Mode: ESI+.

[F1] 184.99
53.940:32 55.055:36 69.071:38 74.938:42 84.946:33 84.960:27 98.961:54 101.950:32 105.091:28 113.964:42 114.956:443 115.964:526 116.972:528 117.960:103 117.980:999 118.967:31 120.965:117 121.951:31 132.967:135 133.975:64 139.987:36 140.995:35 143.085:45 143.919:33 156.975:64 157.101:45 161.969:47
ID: Reads as inorganic or metal-containing ion. (p = 0.80). Observed at 5.3 min.

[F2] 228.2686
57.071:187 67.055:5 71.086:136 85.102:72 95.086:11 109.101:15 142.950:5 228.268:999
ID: Fragments with one fitting formula: 85.102 C6H13+, 71.086 C5H11+. No confident formula. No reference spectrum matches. Observed at 5.2 min.

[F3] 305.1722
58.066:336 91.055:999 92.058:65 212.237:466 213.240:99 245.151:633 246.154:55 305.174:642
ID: Fragments with one fitting formula: 91.055 C7H7+. Commonly read as 91.055 (benzyl or tropylium), though other structures fit. No confident formula. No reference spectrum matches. Observed at 5.3 min.

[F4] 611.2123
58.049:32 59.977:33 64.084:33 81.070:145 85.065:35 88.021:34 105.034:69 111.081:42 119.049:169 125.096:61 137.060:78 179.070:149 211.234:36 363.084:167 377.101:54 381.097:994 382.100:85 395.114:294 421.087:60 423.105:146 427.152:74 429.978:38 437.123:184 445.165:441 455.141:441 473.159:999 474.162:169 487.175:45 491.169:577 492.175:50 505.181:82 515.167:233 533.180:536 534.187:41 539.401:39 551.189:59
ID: Fragments with one fitting formula: 125.096 C8H13O+, 81.070 C6H9+. No confident formula. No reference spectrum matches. Observed at 5.3 min.

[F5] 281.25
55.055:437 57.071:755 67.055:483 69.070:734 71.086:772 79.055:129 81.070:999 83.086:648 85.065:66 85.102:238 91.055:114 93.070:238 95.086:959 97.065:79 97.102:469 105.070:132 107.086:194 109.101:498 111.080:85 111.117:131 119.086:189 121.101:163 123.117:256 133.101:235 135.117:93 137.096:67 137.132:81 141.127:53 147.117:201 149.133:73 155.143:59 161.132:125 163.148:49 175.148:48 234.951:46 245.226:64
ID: Fragments with one fitting formula: 81.070 C6H9+, 79.055 C6H7+, 71.086 C5H11+, 69.070 C5H9+, 67.055 C5H7+. No confident formula. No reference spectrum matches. Observed at 5.4 min.

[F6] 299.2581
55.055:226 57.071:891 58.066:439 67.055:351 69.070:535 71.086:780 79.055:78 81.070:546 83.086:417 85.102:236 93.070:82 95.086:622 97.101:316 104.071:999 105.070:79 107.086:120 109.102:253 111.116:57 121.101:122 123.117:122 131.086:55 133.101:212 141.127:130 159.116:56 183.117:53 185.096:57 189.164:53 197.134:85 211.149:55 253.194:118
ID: Fragments with one fitting formula: 123.117 C9H15+, 109.102 C8H13+, 97.101 C7H13+, 95.086 C7H11+, 93.070 C7H9+, 85.102 C6H13+, 83.086 C6H11+, 81.070 C6H9+, 79.055 C6H7+, 71.086 C5H11+, 69.070 C5H9+, 67.055 C5H7+, 55.055 C4H7+. No confident formula. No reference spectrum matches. Observed at 5.4 min.

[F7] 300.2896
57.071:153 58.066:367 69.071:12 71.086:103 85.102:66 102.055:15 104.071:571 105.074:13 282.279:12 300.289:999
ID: Fragments with one fitting formula: 104.071 C4H10NO2+, 85.102 C6H13+, 71.086 C5H11+. No confident formula. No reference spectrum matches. Observed at 5.3 min.

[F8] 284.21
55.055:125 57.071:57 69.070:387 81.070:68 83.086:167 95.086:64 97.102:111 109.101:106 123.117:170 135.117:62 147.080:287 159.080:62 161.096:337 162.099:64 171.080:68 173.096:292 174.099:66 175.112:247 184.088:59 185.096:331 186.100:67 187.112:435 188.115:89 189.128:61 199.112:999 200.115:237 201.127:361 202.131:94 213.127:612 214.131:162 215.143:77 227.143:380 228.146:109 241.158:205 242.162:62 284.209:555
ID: Fragments with one fitting formula: 135.117 C10H15+, 123.117 C9H15+, 109.101 C8H13+, 97.102 C7H13+, 95.086 C7H11+, 83.086 C6H11+, 81.070 C6H9+, 69.070 C5H9+. No confident formula. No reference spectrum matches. Observed at 5.2 min.

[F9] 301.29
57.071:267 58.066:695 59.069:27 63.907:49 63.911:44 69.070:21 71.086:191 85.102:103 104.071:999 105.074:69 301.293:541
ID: Fragments with one fitting formula: 85.102 C6H13+, 71.086 C5H11+. No confident formula. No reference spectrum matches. Observed at 5.3 min.

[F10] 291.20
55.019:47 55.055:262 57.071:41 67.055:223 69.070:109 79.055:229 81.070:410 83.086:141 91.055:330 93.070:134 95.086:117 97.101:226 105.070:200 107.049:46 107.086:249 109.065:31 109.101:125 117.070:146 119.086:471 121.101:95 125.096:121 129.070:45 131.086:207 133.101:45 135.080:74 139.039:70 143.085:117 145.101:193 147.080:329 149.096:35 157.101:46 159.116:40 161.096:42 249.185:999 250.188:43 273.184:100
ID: Fragments with one fitting formula: 97.101 C7H13+, 91.055 C7H7+, 83.086 C6H11+, 81.070 C6H9+, 79.055 C6H7+, 69.070 C5H9+, 67.055 C5H7+. Commonly read as 91.055 (benzyl or tropylium), though other structures fit. No confident formula. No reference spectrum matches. Observed at 5.4 min.

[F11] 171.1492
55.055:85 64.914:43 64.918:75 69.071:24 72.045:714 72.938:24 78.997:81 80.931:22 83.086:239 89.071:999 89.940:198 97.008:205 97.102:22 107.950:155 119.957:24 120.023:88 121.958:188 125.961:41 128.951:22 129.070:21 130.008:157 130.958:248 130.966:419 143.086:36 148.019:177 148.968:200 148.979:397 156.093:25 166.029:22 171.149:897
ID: Fragments with one fitting formula: 89.071 C3H9N2O+, 83.086 C6H11+, 72.045 C3H6NO+, 55.055 C4H7+. No confident formula. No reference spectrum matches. Observed at 5.3 min.

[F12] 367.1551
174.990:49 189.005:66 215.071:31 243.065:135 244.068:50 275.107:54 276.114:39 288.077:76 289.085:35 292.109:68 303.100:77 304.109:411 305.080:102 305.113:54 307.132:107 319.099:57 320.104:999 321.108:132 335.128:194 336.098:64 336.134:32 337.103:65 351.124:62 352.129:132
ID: No confident formula. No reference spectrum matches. Observed at 5.4 min.

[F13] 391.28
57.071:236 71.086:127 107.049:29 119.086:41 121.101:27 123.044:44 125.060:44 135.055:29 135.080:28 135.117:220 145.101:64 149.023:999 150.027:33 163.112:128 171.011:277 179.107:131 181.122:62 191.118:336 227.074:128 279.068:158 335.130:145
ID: Fragments with one fitting formula: 163.112 C11H15O+, 149.023 C8H5O3+, 145.101 C11H13+, 135.117 C10H15+, 71.086 C5H11+. Commonly read as 149.023 (phthalate), though other structures fit. No confident formula. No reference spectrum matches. Observed at 5.3 min.

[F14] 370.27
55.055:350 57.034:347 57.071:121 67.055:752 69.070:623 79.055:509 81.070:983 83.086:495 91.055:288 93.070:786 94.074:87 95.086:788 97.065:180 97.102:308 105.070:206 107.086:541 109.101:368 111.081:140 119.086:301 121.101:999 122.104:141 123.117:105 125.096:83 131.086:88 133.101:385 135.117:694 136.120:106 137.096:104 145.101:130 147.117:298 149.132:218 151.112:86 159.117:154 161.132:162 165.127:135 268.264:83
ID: Fragments with one fitting formula: 165.127 C11H17O+, 161.132 C12H17+, 159.117 C12H15+, 151.112 C10H15O+, 149.132 C11H17+, 147.117 C11H15+, 145.101 C11H13+, 137.096 C9H13O+, 135.117 C10H15+, 133.101 C10H13+, 131.086 C10H11+, 125.096 C8H13O+, 123.117 C9H15+, 121.101 C9H13+, 119.086 C9H11+, 111.081 C7H11O+, 109.101 C8H13+, 107.086 C8H11+, 105.070 C8H9+, 97.102 C7H13+, 97.065 C6H9O+, 95.086 C7H11+, 93.070 C7H9+, 91.055 C7H7+, 83.086 C6H11+, 81.070 C6H9+, 79.055 C6H7+, 69.070 C5H9+, 67.055 C5H7+. Commonly read as 91.055 (benzyl or tropylium), though other structures fit. No confident formula. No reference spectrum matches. Observed at 5.2 min.

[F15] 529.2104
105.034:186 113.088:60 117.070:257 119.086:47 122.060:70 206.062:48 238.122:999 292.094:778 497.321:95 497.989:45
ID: Fragments with one fitting formula: 122.060 C7H8NO+, 117.070 C9H9+. No confident formula. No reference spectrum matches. Observed at 5.4 min.

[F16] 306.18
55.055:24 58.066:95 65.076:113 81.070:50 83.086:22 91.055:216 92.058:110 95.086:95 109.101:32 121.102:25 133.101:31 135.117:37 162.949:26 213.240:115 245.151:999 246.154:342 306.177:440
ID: Fragments with one fitting formula: 95.086 C7H11+, 91.055 C7H7+, 58.066 C3H8N+. Commonly read as 91.055 (benzyl or tropylium), though other structures fit. No confident formula. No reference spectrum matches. Observed at 5.3 min.

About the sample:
Organism or sample type: Euphorbiaceae
Instrument: Q-Exactive Plus
Preparation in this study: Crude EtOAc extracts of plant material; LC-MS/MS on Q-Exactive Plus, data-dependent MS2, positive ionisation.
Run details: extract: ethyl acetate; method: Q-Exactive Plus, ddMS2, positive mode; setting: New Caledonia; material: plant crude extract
Project: New Caledonian Euphorbiaceae part2
